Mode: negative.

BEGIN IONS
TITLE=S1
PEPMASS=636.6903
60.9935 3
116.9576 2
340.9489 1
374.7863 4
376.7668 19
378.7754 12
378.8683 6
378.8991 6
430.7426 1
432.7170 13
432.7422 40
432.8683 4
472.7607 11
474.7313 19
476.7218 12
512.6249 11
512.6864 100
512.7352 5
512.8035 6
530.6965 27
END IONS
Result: Likely inorganic or metal-containing ion. (p = 0.80). It comes off at 5.5 min. CE 30.

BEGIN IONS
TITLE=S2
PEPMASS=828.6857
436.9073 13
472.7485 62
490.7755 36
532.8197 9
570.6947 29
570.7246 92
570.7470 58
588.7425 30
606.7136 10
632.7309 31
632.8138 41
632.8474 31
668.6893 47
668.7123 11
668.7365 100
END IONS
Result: Tentative composition C48H94NO9-. A better scan would help confirm this. Some main peaks are unassigned, so the spectrum may be mixed. It comes off at 5.5 min. CE 30.

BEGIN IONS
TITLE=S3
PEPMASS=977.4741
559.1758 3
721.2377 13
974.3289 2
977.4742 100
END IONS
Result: Tentative composition C47H79O17P2-. (p = 0.52). It comes off at 5.5 min. CE 30.

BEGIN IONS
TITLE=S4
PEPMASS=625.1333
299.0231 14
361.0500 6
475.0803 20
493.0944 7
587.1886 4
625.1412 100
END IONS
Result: Tentative composition C27H29O17-. A better scan would help confirm this. It comes off at 5.5 min. CE 30.

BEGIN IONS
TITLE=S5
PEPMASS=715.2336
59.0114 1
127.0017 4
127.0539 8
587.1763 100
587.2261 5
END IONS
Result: Candidate ion formulas, none certain: C39H39O13-, score 0.55; C27H43N2O20-, score 0.17; C28H43O21-, score 0.14. If right, neutral C39H40O13, [M-H]-. If C39H39O13-: peaks explained: 587.2261 C34H35O9-, 127.0539 C10H7-. It comes off at 5.5 min. CE 30.

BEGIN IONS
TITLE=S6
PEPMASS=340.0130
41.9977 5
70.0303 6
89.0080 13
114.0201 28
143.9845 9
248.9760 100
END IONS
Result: Fragments: 143.9845 C5H3ClNO2-, 114.0201 C4H4NO3-, 70.0303 C3H4NO-, 41.9977 CNO-. Tentative composition C15H12Cl2NO4-. (p = 0.57) The spectrum may be mixed. It comes off at 5.6 min. CE 30.

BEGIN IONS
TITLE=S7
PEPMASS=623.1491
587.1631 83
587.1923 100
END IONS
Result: Tentative composition C22H36ClO18-. Another ion of the same compound would help confirm this. It comes off at 5.6 min. CE 30.

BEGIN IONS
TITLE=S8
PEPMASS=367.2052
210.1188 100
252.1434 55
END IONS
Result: Tentative composition C16H27N6O4-. A better scan would help confirm this. (p = 0.69). It comes off at 5.6 min. CE 30.
Ranked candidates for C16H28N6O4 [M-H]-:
Pro-Arg-Pro, N=C(N)NCCCC(NC(=O)C1CCCN1)C(=O)N1CCCC1C(=O)O: 0.10
H-arg-pro-pro-oh sulfate salt, NC(N)=NCCCC(N)C(=O)N1CCCC1C(=O)N1CCCC1C(=O)O: 0.05
other: 0.85

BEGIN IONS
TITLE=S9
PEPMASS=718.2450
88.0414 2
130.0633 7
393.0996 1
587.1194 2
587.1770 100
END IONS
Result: Candidate ion formulas, none certain: C38H40NO13-, score 0.23. It comes off at 5.6 min. CE 30.

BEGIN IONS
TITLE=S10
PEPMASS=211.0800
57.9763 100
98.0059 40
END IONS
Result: Tentative composition C7H15O7-. Another ion of the same compound would help confirm this. Some main peaks are unassigned, so the spectrum may be mixed. The spectrum may be mixed. It comes off at 5.6 min. CE 30.

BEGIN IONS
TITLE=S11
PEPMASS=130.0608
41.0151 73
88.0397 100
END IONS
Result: The ion is C4H8N3O2-. Likely class: Carboxylic acids and derivatives. (p = 0.98). It comes off at 5.6 min. CE 30.

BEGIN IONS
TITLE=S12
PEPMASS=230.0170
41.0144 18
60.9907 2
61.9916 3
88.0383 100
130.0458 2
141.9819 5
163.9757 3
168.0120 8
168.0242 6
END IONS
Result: No annotation. It comes off at 5.6 min. CE 30.

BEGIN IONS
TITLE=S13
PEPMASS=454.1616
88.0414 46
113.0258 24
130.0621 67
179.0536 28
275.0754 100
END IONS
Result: Low-mass fragments fit 113.0258 C5H5O3-, 88.0414 C3H6NO2-. It comes off at 5.6 min. CE 30.

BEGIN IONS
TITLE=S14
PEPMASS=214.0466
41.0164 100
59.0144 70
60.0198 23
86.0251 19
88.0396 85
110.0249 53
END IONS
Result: Low-mass fragments fit 88.0396 C3H6NO2-, 86.0251 C3H4NO2-, 59.0144 C2H3O2-. It comes off at 5.6 min. CE 30.

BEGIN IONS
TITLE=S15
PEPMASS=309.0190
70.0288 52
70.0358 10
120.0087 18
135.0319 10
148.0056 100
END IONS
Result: Candidate ion formulas, none certain: C12H9N2O6S-, score 0.13; C14H11Cl2N2O2-, score 0.08. Low-mass fragments fit 70.0288 C3H4NO-. It comes off at 5.7 min. CE 30.

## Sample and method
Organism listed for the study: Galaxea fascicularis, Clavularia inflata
Instrument: ABI Sciex 6600 TripleTOF
Sample metadata: material: whole coral holobiont; time: 72 h; treatment: control (27 °C); method: HILIC, negative mode; chromatography: HILIC; ACQUITY UPLC BEH Amide (100 x 2.1mm,1.7um)
Title: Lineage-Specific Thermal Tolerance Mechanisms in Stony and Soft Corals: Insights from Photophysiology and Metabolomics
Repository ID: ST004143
